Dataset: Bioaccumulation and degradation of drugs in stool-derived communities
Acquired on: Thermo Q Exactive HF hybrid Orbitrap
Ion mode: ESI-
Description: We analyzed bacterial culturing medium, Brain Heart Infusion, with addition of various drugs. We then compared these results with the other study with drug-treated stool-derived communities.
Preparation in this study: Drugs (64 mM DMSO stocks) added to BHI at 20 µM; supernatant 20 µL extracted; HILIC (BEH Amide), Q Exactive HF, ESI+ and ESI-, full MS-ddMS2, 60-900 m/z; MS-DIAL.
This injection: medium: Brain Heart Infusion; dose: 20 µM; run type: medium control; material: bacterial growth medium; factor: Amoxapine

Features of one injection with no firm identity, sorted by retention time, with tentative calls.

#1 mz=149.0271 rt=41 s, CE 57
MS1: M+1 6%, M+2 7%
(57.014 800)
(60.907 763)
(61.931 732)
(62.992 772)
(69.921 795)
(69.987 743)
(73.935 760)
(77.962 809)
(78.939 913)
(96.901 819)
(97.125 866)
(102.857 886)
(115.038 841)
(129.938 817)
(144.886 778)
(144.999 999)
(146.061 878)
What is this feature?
Reads as inorganic or metal-containing ion. Estimated probability 0.65.

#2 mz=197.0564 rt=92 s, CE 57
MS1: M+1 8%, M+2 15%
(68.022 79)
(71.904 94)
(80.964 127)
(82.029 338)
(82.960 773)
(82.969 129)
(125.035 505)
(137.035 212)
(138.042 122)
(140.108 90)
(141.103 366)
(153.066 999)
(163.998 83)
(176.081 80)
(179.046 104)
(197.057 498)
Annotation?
Precursor loses H2O to 179.046, CO2 to 153.066, C2H4O2 to 137.035. Likely formula C6H6N2O2 ([M+CH3COO]-, ion C8H9N2O4-). This ion alone may not settle the call. Estimated probability 0.81.

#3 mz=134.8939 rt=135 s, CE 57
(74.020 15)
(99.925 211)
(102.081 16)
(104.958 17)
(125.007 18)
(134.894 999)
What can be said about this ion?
Reads as inorganic or metal-containing ion. Estimated probability 0.65.

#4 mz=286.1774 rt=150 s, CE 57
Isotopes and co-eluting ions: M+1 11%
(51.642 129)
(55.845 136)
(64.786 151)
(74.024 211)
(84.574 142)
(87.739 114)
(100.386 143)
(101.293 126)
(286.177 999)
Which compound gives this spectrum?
Ion formula C13H24N3O4-; adduct and structure open. Possibly formed in the source.

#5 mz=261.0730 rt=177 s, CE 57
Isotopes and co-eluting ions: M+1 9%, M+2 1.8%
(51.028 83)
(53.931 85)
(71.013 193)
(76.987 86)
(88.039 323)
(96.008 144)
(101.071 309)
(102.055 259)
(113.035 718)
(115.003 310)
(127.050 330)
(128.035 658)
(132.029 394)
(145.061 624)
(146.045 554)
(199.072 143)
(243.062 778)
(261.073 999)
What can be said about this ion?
Precursor loses H2O to 243.062, C5H7NO3 to 132.029. Peaks explained: 243.062 C9H11N2O6-, 145.061 C5H9N2O3-, 128.035 C5H6NO3-, 113.035 C4H5N2O2-. [M-H]- of C9H14N2O7; a weak lead is Asp-Glu, NC(CC(=O)O)C(=O)NC(CCC(=O)O)C(=O)O or something close to it. Class: Carboxylic acids and derivatives. Estimated probability 0.56.
Chance of each structure for C9H14N2O7 [M-H]-: Asp-Glu, NC(CC(=O)O)C(=O)NC(CCC(=O)O)C(=O)O, p=56%; NC(CCC(=O)O)C(=O)NC(CC(=O)O)C(=O)O, p=8%; Glutamylaspartate, NC(CCC(=O)NC(CC(=O)O)C(=O)O)C(=O)O, p=4%; not listed, p=32%
